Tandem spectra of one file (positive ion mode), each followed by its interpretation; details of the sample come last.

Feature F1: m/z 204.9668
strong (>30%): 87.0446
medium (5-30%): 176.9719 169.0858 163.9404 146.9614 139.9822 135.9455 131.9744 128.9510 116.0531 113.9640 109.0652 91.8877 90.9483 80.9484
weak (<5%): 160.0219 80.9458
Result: Likely inorganic or metal-containing ion. Observed at 3.8 min.

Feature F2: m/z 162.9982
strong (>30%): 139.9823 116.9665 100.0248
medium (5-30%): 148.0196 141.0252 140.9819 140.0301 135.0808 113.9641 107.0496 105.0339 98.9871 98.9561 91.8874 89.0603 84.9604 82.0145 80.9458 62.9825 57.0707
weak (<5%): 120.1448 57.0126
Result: Likely inorganic or metal-containing ion. Observed at 3.9 min.

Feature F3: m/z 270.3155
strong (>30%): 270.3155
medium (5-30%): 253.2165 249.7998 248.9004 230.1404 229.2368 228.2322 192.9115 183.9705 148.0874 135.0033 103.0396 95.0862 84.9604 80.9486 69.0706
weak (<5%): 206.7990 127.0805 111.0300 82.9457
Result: Ion formula probably C18H40N+. Observed at 5.9 min.

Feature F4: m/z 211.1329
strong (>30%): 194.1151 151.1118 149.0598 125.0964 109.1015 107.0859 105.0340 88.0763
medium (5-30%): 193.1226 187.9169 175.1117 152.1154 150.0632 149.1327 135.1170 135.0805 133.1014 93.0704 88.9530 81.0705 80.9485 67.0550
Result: Ion C12H19O3+, likely [M+H]+ of C12H18O3; structure open. Observed at 3.3 min.
Peak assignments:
  m/z 67.0550 C5H7+
  m/z 81.0705 C6H9+
  m/z 93.0704 C7H9+
  m/z 105.0340 C7H5O+
  m/z 107.0859 C8H11+
  m/z 109.1015 C8H13+
  m/z 125.0964 C8H13O+ loss of C4H6O2
  m/z 133.1014 C10H13+ loss of C2H6O3
  m/z 135.0805 C9H11O+ loss of C3H8O2
  m/z 135.1170 C10H15+ loss of C2H4O3
  m/z 149.0598 C9H9O2+ loss of C3H10O
  m/z 149.1327 C11H17+ loss of CH2O3
  m/z 151.1118 C10H15O+ loss of C2H4O2
  m/z 175.1117 C12H15O+ loss of 2 H2O
  m/z 193.1226 C12H17O2+ loss of H2O

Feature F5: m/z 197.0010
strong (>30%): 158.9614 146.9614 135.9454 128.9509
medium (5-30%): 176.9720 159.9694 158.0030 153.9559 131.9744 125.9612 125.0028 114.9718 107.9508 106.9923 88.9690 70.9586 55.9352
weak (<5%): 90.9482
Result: Likely inorganic or metal-containing ion. Observed at 2.9 min.

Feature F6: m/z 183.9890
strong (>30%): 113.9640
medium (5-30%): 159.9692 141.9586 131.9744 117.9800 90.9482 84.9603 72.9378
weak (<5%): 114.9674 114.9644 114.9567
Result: Likely inorganic or metal-containing ion. Observed at 2.7 min.

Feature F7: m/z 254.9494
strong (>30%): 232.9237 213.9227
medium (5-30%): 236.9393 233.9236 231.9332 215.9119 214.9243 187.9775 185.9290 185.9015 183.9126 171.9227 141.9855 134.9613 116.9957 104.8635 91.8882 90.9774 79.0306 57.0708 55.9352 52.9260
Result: Likely inorganic or metal-containing ion. Observed at 9.1 min.

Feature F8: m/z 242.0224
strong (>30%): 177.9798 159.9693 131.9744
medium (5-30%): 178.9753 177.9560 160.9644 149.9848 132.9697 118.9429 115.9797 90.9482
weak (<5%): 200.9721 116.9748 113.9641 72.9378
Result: Likely inorganic or metal-containing ion. Observed at 8.6 min.

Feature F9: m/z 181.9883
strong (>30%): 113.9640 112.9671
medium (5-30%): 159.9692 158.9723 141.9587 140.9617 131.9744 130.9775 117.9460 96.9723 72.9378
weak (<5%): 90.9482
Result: Likely inorganic or metal-containing ion. Observed at 8.3 min.

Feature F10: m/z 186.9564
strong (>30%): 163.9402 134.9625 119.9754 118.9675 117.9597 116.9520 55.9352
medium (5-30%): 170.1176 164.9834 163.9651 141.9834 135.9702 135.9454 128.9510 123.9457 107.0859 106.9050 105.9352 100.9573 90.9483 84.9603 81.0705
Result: Likely inorganic or metal-containing ion. Observed at 5.5 min.

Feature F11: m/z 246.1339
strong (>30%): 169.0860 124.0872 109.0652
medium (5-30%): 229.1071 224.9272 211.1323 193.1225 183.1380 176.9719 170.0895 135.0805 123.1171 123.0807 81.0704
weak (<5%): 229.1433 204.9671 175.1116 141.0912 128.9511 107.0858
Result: Ion C11H20NO5+, likely [M+NH4]+ of C11H16O5; structure open. Observed at 3.0 min.

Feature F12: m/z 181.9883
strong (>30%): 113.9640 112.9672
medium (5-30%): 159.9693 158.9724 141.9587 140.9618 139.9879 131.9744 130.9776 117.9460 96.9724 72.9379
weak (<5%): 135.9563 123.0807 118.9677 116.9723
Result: Likely inorganic or metal-containing ion. Observed at 6.7 min.

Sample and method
Instrument: Q Exactive
Study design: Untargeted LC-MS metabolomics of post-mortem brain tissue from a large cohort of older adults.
Run details: run type: blank
Dataset: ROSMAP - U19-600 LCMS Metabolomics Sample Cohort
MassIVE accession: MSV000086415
